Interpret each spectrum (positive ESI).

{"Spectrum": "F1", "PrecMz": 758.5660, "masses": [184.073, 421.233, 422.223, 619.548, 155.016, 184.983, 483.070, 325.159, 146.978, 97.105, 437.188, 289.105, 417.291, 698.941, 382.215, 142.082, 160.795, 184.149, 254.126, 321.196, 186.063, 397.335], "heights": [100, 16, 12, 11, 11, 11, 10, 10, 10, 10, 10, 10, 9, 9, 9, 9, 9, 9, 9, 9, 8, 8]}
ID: Likely the lipid PC 34:2 (C42H80NO8P, [M+H]+). Estimated probability 0.90. RT = 7.2 min.
Assigned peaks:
  m/z 184.073 C5H15NO4P+
  m/z 184.983 C3H6O7P+
  m/z 421.233 C20H38O7P+

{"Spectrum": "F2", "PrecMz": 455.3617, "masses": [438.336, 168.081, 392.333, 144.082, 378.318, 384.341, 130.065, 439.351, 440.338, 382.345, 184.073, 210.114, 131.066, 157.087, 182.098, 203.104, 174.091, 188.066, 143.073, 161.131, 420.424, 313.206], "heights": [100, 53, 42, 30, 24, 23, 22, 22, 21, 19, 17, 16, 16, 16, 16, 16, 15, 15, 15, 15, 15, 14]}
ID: Precursor loses NH3 to 438.336. By mass alone: 130.065 C9H8N+. Commonly read as 130.065 (indole methylene), though other structures fit. RT = 8.2 min

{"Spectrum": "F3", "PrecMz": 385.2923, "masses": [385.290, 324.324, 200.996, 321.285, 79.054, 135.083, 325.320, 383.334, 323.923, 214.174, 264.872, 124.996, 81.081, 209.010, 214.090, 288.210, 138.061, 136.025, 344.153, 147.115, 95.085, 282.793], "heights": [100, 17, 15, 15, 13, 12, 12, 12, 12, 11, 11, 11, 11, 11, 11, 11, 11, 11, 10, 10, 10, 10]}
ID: By mass alone: 79.054 C6H7+. RT = 7.8 min

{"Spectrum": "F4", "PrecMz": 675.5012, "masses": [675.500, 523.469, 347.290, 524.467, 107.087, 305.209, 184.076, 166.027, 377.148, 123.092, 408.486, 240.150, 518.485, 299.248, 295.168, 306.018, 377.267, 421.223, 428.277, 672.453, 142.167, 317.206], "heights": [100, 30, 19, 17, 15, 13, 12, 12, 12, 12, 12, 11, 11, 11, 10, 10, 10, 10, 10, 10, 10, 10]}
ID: By mass alone: 123.092 C7H11N2+, 107.087 C8H11+. RT = 9.4 min

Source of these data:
MS platform: maXis
Run type: medium control
Data set: Bicarbonate and Pseudomonas 3D
MassIVE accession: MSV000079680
